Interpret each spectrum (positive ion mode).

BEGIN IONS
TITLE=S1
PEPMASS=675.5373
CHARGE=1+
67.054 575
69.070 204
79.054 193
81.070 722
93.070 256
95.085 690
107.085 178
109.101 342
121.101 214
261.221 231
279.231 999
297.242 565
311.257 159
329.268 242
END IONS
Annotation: Ranked ion formulas (unconfirmed): C38H75O9+ (score 0.53, explains 100%). Top candidate: [M+H]+ of C38H74O9. If C38H75O9+: main product ions: 329.268 C19H37O4+, 311.257 C19H35O3+, 297.242 C18H33O3+, 279.231 C18H31O2+, 261.221 C18H29O+, 121.101 C9H13+, 109.101 C8H13+, 107.085 C8H11+, 95.085 C7H11+, 93.070 C7H9+, 81.070 C6H9+, 79.054 C6H7+, 69.070 C5H9+, 67.054 C5H7+. tR 3.1 min.

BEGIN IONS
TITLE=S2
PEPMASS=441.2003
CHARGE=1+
81.070 297 C6H9+
93.070 247 C7H9+
95.085 519 C7H11+
107.085 291 C8H11+
109.101 292 C8H13+
119.085 214 C9H11+
121.101 238 C9H13+
133.101 203 C10H13+
135.116 184 C10H15+
145.028 511 C9H5O2+
149.096 519 C10H13O+
165.091 323 C10H13O2+
177.054 999 C10H9O3+ feruloyl acylium
265.154 300 C14H21N2O3+
END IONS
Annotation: Likely Diferuloyl putrescine, COc1cc(C=CC(=O)NCCCCNC(=O)C=Cc2ccc(O)c(OC)c2)ccc1O (C24H28N2O6, [M+H]+). Class: Cinnamic acids and derivatives. This scan alone may not settle the call. tR 3.1 min.
Structure candidates for C24H28N2O6 [M+H]+, most likely first: Diferuloyl putrescine, COc1cc(C=CC(=O)NCCCCNC(=O)C=Cc2ccc(O)c(OC)c2)ccc1O, p=0.75; not listed, p=0.25

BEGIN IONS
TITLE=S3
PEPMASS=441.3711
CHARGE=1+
81.070 290 C6H9+
93.070 231 C7H9+
95.085 490 C7H11+
107.085 300 C8H11+
109.101 259 C8H13+
119.085 214 C9H11+
121.101 259 C9H13+
133.101 189 C10H13+
135.116 189 C10H15+
145.028 526 C9H5O2+
149.096 540 C10H13O+
165.091 362 C10H13O2+
177.054 999
265.154 337
END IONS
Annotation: Composition C30H49O2+; not identified further. Class: Prenol lipids. tR 3.1 min.

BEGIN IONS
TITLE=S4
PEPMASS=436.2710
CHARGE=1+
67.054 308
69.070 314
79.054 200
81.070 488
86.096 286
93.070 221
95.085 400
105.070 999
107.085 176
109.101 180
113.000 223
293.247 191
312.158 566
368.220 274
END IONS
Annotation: Ranked ion formulas (unconfirmed): C23H39N3O3P+ (score 0.39, explains 92%); C21H42NO6S+ (score 0.16, explains 87%). Low-mass fragments fit 109.101 C8H13+, 107.085 C8H11+, 105.070 C8H9+, 95.085 C7H11+, 93.070 C7H9+, 86.096 C5H12N+, 81.070 C6H9+, 79.054 C6H7+, 69.070 C5H9+, 67.054 C5H7+. tR 3.2 min.

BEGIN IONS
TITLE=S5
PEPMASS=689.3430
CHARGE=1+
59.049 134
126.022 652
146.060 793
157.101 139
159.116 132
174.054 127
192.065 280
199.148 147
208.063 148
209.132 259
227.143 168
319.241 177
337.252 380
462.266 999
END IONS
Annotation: Low-mass fragments fit 159.116 C12H15+, 157.101 C12H13+, 59.049 C3H7O+. tR 3.2 min.

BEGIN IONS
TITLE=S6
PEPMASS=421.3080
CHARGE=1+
57.070 167 C4H9+
67.054 139 C5H7+
81.070 257 C6H9+
95.085 251 C7H11+
98.984 214
105.070 141 C8H9+
107.085 169 C8H11+
109.101 200 C8H13+
119.085 150 C9H11+
155.010 318
165.091 999 C10H13O2+
205.122 218 C13H17O2+
376.258 197
421.308 284 C29H41O2+ precursor
END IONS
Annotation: Best ion formula, uncertain: C29H41O2+. tR 3.2 min.
Structure candidates, most likely first: CC(C)=CCCC(C)=CC=CC(C)=CC=CC1(C)CCc2c(C)c(O)c(C)c(C)c2O1 as [M+H]+, p=0.19; COc1cc(C)c(OC)c(CC=C(C)CC(O)C=C(C)CCC=C(C)C(O)CC=C(C)C)c1 as [M+H-2H2O]+ (in silico), p=0.05; CC(=CCCC(C)=CCCC1(C)CCc2c(C)c(O)c(C)c(C)c2O1)CCC=C(CO)CO as [M+H-2H2O]+, p=0.03; not listed, p=0.73

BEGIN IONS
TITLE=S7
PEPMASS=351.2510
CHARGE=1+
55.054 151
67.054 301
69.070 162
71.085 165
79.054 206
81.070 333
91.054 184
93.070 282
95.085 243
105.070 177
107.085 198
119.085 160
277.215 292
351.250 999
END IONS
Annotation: Low-mass fragments fit 119.085 C9H11+, 107.085 C8H11+, 105.070 C8H9+, 95.085 C7H11+, 93.070 C7H9+, 91.054 C7H7+, 81.070 C6H9+, 79.054 C6H7+, 71.085 C5H11+, 69.070 C5H9+, 67.054 C5H7+, 55.054 C4H7+. Often a marker: 91.054 (benzyl or tropylium); isomers are possible. tR 3.2 min.

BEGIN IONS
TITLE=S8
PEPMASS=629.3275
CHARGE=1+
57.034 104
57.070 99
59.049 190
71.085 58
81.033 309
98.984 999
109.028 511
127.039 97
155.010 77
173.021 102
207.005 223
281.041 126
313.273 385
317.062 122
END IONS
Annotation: Ranked ion formulas (unconfirmed): C28H54O13P+ (score 0.74, explains 100%); C33H50NaO10+ (score 0.25, explains 100%). Top candidate: [M+H]+ of C28H53O13P. If C28H54O13P+: peaks explained: 317.062 C9H18O10P+, 313.273 C19H37O3+, 281.041 C9H14O8P+, 207.005 C6H8O6P+, 173.021 C3H10O6P+, 155.010 C3H8O5P+, 127.039 C6H7O3+, 109.028 C6H5O2+, 98.984 H4O4P+, 81.033 C5H5O+, 71.085 C5H11+, 59.049 C3H7O+, 57.070 C4H9+, 57.034 C3H5O+. tR 3.3 min.

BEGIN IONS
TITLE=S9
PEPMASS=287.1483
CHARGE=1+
67.054 21
69.033 145 C4H5O+
81.070 42 C6H9+
86.096 24
95.085 30
108.044 28
113.059 999 C6H9O2+
145.100 22
159.117 20
END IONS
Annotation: Tentatively C=C(C)C(=O)OCCOCCOCCOC(=O)C(=C)C or a related isomer (C14H22O6, [M+H]+). Class: Carboxylic acids and derivatives. tR 3.4 min.
Structure candidates for C14H22O6 [M+H]+, most likely first: C=C(C)C(=O)OCCOCCOCCOC(=O)C(=C)C, p=0.42; not listed, p=0.58

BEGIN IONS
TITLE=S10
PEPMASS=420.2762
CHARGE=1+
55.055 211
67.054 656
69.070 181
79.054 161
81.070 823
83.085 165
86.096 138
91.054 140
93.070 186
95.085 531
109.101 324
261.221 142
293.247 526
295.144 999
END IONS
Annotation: Ranked ion formulas (unconfirmed): C21H42NO5S+ (score 0.66, explains 100%). Top candidate: [M+H]+ of C21H41NO5S. If C21H42NO5S+: main product ions: 293.247 C19H33O2+, 261.221 C18H29O+, 109.101 C8H13+, 95.085 C7H11+, 93.070 C7H9+, 91.054 C7H7+, 86.096 C5H12N+, 83.085 C6H11+, 81.070 C6H9+, 79.054 C6H7+, 69.070 C5H9+, 67.054 C5H7+, 55.055 C4H7+. tR 3.4 min.

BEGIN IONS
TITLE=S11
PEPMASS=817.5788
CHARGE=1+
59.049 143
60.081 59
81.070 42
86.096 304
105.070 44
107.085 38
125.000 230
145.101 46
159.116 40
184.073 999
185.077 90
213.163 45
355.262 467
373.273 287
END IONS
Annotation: Low-mass fragments fit 86.096 C5H12N+, 60.081 C3H10N+, 59.049 C3H7O+. tR 3.4 min.

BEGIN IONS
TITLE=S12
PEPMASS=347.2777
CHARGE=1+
55.054 267 C4H7+
67.054 707 C5H7+
69.070 265 C5H9+
79.054 233 C6H7+
81.070 967 C6H9+
93.070 443 C7H9+
95.085 739 C7H11+
107.085 240 C8H11+
109.101 458 C8H13+
121.101 368 C9H13+
174.127 999
261.220 208 C18H29O+ (CH10O4 lost)
279.231 926 C18H31O2+ (CH8O3 lost)
293.246 220 C19H33O2+ (3 H2O lost)
END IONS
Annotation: Ion C19H39O5+, likely [M+H]+ of C19H38O5; structure open. Class: Fatty Acyls. tR 3.5 min.
Structure candidates for C19H38O5 [M+H]+, most likely first: methyl (9S,12S,13S)-9,12,13-trihydroxyoctadecanoate, CCCCCC(O)C(O)CCC(O)CCCCCCCC(=O)OC, p=0.30; methyl 9,10,13-trihydroxyoctadecanoate, CCCCCC(O)CCC(O)C(O)CCCCCCCC(=O)OC, p=0.05; methyl 9,10,12-trihydroxyoctadecanoate, CCCCCCC(O)CC(O)C(O)CCCCCCCC(=O)OC, p=0.03; CCCCCC(O)C(O)CC(O)CCCCCCCCC(=O)OC (in silico), p=0.03; not listed, p=0.59

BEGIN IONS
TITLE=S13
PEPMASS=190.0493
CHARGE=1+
62.929 49
103.955 106
116.049 102 C8H6N+ (C2H2O3 lost)
121.966 268
144.044 134 C9H6NO+ (CH2O2 lost)
144.982 176
149.023 22
162.055 999 C9H8NO2+ (CO lost)
190.049 642 C10H8NO3+ precursor
END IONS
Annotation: Ion C10H8NO3+, likely [M+H]+ of C10H7NO3; structure open. This scan alone may not settle the call. tR 3.7 min.
Structure candidates for C10H7NO3 [M+H]+, most likely first: 8-hydroxy-2-quinolinecarboxylic acid, O=C(O)c1ccc2cccc(O)c2n1, p=0.11; Kynurenic acid, O=C(O)c1cc(=O)c2ccccc2[nH]1, p=0.04; not listed, p=0.85

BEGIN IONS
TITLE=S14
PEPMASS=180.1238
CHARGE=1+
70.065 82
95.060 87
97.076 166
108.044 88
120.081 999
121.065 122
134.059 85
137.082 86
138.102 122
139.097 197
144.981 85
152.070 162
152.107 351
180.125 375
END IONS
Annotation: Composition C8H14N5+; not identified further. tR 3.7 min.

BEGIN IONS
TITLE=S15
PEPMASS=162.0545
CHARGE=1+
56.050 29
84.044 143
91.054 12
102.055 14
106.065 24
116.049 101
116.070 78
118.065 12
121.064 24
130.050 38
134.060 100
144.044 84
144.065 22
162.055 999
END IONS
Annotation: Ion C9H8NO2+, likely [M+H]+ of C9H7NO2; structure open. tR 3.8 min.

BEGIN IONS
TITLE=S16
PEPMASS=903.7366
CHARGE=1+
67.054 399 C5H7+
69.070 165 C5H9+
79.054 155 C6H7+
81.070 417 C6H9+
83.085 130 C6H11+
87.044 143 C4H7O2+
93.070 155 C7H9+
95.085 310 C7H11+
109.101 126 C8H13+
115.075 123 C6H11O2+
117.091 125 C6H13O2+
604.536 187
623.499 164 C39H68NaO4+
903.743 999 C57H100NaO6+ precursor
END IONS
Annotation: Ion C57H100NaO6+, likely [M+Na]+ of C57H100O6; structure open. Class: Glycerolipids. tR 4.0 min.

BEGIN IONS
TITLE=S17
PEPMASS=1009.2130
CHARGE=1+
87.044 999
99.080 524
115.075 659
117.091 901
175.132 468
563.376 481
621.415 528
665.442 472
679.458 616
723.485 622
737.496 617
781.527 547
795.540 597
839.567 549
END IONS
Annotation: Low-mass fragments fit 117.091 C6H13O2+, 115.075 C6H11O2+, 99.080 C6H11O+, 87.044 C4H7O2+. tR 4.0 min.

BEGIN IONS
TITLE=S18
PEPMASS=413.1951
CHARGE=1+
69.070 78 C5H9+
79.054 126 C6H7+
81.070 145 C6H9+
95.085 158 C7H11+
97.065 895 C6H9O+
109.065 999 C7H9O+
123.080 153 C8H11O+
184.073 130 C9H12O4+•
209.114 690 C10H18NaO3+
315.229 669 C19H32NaO2+ (H2O4S lost)
331.224 464 C19H32NaO3+ (H2O3S lost)
333.239 877 C19H34NaO3+ (SO3 lost)
349.235 296 C19H34NaO4+ (O2S lost)
413.198 448 C19H34NaO6S+ precursor
END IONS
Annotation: Best ion formula, uncertain: C19H34NaO6S+. tR 4.0 min.

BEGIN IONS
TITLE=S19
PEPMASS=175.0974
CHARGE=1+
54.034 350 C3H4N+
68.049 289 C4H6N+
94.065 279 C6H8N+ (C3H3N3 lost)
95.060 699 C5H7N2+ (C4H4N2 lost)
97.076 298 C5H9N2+ (C4H2N2 lost)
109.076 472 C6H9N2+ (C3H2N2 lost)
122.071 612 C6H8N3+ (C3H3N lost)
134.071 455 C7H8N3+ (C2H3N lost)
135.066 301 C6H7N4+ (C3H4 lost)
136.087 999 C7H10N3+ (C2HN lost)
137.094 635
145.028 306
150.102 342
160.087 336
END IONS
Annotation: Composition C9H11N4+; not identified further. This scan alone may not settle the call. tR 4.2 min.

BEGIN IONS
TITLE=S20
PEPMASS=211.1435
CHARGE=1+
55.054 75 C4H7+
56.050 66 C3H6N+
67.054 127 C5H7+
70.065 475 C4H8N+
81.070 157 C6H9+
86.096 410 C5H12N+
98.060 280 C5H8NO+
124.087 165
133.101 72 C10H13+ (CH6N2O2 lost)
165.113 129
170.095 215
183.149 115 C10H19N2O+ (CO lost)
193.972 69
211.143 999 C11H19N2O2+ precursor
END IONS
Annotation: Ion C11H19N2O2+, likely [M+H]+ of C11H18N2O2; structure open. tR 4.3 min.
Structure candidates for C11H18N2O2 [M+H]+, most likely first: Cyclo(proline-leucine), CC(C)CC1NC(=O)C2CCCN2C1=O, p=0.26; not listed, p=0.74

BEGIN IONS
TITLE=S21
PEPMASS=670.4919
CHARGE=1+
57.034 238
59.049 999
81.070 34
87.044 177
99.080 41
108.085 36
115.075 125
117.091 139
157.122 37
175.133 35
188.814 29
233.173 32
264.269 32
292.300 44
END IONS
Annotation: Low-mass fragments fit 117.091 C6H13O2+, 115.075 C6H11O2+, 87.044 C4H7O2+, 59.049 C3H7O+, 57.034 C3H5O+. tR 4.3 min.

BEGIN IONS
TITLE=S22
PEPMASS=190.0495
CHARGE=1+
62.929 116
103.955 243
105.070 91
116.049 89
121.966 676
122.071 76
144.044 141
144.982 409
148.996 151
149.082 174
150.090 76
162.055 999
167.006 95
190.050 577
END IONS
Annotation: Ion C10H8NO3+, likely [M+H]+ of C10H7NO3; structure open. tR 4.3 min.

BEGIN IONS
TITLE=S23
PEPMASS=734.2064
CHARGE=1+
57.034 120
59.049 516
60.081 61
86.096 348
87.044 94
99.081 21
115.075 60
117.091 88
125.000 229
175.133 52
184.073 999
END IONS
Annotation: Low-mass fragments fit 117.091 C6H13O2+, 115.075 C6H11O2+, 87.044 C4H7O2+, 86.096 C5H12N+, 60.081 C3H10N+, 59.049 C3H7O+, 57.034 C3H5O+. tR 4.5 min.

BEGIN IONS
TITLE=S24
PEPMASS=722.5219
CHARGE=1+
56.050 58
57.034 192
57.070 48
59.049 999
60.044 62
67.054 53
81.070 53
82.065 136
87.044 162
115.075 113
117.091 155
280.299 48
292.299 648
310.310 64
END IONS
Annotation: Low-mass fragments fit 117.091 C6H13O2+, 115.075 C6H11O2+, 87.044 C4H7O2+, 82.065 C5H8N+, 81.070 C6H9+, 67.054 C5H7+, 60.044 C2H6NO+, 59.049 C3H7O+, 57.034 C3H5O+, 56.050 C3H6N+. tR 4.6 min.

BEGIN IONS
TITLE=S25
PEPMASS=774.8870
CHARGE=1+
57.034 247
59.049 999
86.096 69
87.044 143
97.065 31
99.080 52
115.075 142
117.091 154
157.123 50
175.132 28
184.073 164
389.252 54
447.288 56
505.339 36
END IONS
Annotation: Low-mass fragments fit 157.123 C9H17O2+, 117.091 C6H13O2+, 115.075 C6H11O2+, 99.080 C6H11O+, 87.044 C4H7O2+, 86.096 C5H12N+, 59.049 C3H7O+, 57.034 C3H5O+. tR 4.6 min.

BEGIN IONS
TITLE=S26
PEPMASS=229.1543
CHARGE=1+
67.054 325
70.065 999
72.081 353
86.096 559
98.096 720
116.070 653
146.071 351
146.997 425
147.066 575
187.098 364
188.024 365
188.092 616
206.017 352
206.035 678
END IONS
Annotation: Best ion formula, uncertain: C11H21N2O3+. tR 4.8 min.

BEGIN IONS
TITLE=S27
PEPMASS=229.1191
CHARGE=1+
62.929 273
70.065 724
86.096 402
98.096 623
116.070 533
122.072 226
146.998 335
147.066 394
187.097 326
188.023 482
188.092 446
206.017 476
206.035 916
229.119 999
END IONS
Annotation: Best ion formula, uncertain: C11H13N6+. The call may need more than this one scan. tR 4.8 min.

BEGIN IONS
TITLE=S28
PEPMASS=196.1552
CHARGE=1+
70.065 484 C4H8N+
72.081 347 C4H10N+
97.076 405 C5H9N2+ (C4H9N3 lost)
108.044 311
111.043 310
111.091 490 C6H11N2+ (C3H7N3 lost)
112.087 795 C5H10N3+ (C4H8N2 lost)
113.107 341 C6H13N2+ (C3H5N3 lost)
114.102 502 C5H12N3+ (C4H6N2 lost)
138.102 647 C7H12N3+ (C2H6N2 lost)
153.113 395 C7H13N4+ (C2H5N lost)
168.101 999
179.129 531 C9H15N4+ (NH3 lost)
196.155 722 C9H18N5+ precursor
END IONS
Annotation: Composition C9H18N5+; not identified further. tR 5.0 min.

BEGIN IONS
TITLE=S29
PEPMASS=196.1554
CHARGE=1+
70.065 412 C4H8N+
72.081 276 C4H10N+
85.076 318 C4H9N2+
97.076 360 C5H9N2+ (C4H9N3 lost)
111.044 333
111.092 438 C6H11N2+ (C3H7N3 lost)
112.087 601 C5H10N3+ (C4H8N2 lost)
113.107 235 C6H13N2+ (C3H5N3 lost)
114.103 395 C5H12N3+ (C4H6N2 lost)
138.102 719 C7H12N3+ (C2H6N2 lost)
153.113 363 C7H13N4+ (C2H5N lost)
168.102 999
179.129 518 C9H15N4+ (NH3 lost)
196.155 562 C9H18N5+ precursor
END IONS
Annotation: Composition C9H18N5+; not identified further. tR 5.4 min.

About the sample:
Source: Mus musculus
Instrument: Q Exactive
Material: stomach tissue
Method: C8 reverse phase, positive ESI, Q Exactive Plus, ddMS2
Title: Mice GIMap Stomach Positive
